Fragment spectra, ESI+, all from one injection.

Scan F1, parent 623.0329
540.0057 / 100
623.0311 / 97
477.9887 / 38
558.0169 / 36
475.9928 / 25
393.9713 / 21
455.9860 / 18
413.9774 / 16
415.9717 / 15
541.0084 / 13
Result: Tentative formulas, best first: C21H19O22+ (100% of fragment height). It comes off at 161 s.

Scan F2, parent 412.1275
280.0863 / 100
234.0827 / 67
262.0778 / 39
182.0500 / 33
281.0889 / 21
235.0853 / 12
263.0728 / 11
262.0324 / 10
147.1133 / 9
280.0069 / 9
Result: Losses from the precursor: C5H8O4 to 280.0863. It comes off at 209 s.

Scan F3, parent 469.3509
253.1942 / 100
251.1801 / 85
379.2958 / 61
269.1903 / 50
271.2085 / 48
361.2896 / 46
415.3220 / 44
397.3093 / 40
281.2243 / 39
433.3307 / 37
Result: Ion formula C27H49O6+; adduct and structure open. Some main peaks are unassigned, so the spectrum may be mixed. It comes off at 225 s.

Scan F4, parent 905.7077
464.2805 / 100
465.2790 / 21 C33H37O2+
462.2626 / 21
480.2767 / 16
482.2854 / 14
399.3211 / 10
417.3344 / 8 C27H45O3+
255.2114 / 6 C19H27+
463.2729 / 6 C26H39O7+
453.3449 / 6 C23H49O8+
Result: Tentatively 5beta-cholestane-3alpha,7alpha,12alpha,24,26-pentol, CC(CO)C(O)CCC(C)C1CCC2C3C(O)CC4CC(O)CCC4(C)C3CC(O)C12C or a related isomer (C27H48O5, [2M+H]+). Another ion of the same compound would help confirm this. Estimated probability 0.55. It comes off at 276 s.

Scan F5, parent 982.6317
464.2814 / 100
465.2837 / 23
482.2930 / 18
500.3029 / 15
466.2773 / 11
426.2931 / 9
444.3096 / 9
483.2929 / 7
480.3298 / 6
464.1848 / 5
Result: Tentative composition C54H90N2NaO12+. What was isolated is the M+1 isotope of that ion. Estimated probability 0.54. It comes off at 289 s.

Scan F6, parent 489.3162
489.3175 / 100
471.3083 / 91 C27H44NaO5+ (H2O lost)
427.3174 / 63 C26H44NaO3+ (CH2O3 lost)
472.3128 / 25
428.3158 / 16
443.3116 / 11 C26H44NaO4+ (CH2O2 lost)
445.3188 / 11
431.2688 / 7
473.3105 / 7
444.3163 / 6
Result: Ion C27H46NaO6+, likely [M+Na]+ of C27H46O6; structure open. Class: Steroids and steroid derivatives. Estimated probability 0.94. It comes off at 308 s.
Possible structures for C27H46O6 [M+Na]+ (probability): CC(CCC(O)C(C)C(=O)O)C1CCC2C3C(O)CC4CC(O)CCC4(C)C3CC(O)C12C, p=0.07; CC(CCCC(C)(O)C(=O)O)C1CCC2C3C(O)CC4CC(O)CCC4(C)C3CC(O)C12C, p=0.05; something else, p=0.88

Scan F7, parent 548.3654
184.0760 / 100 C12H10NO+
104.1101 / 19
451.3488 / 12
187.0730 / 12 C5H16O5P+
140.0714 / 8 C7H10NO2+
185.0781 / 7
548.3649 / 7
188.0720 / 6 C11H10NO2+
267.0185 / 6
124.9954 / 5
Result: Tentative composition C28H55NO7P+. Class: Glycerophospholipids. Estimated probability 0.65. It comes off at 372 s.

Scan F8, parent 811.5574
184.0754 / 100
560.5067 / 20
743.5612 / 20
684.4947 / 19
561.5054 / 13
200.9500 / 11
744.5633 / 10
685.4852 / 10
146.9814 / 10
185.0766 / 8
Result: Tentative composition C42H81N2NaO9P+. Another ion of the same compound would help confirm this. Estimated probability 0.80. It comes off at 499 s.

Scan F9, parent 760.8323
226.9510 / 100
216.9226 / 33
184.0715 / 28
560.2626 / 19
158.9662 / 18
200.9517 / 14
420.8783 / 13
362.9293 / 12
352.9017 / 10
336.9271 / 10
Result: Probably not a sample metabolite as such: salt cluster ion, C10H10O20ClNa12+. Estimated probability 0.61. It comes off at 733 s.

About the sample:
Source given for the study: animalia
Instrument: maXis
Preparation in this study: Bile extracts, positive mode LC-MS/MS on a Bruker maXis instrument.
Material: bile
Method: positive mode LC-MS/MS, maXis
Data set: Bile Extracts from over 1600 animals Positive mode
Keywords: Bile Acids, Animals, Bile Salts
Repository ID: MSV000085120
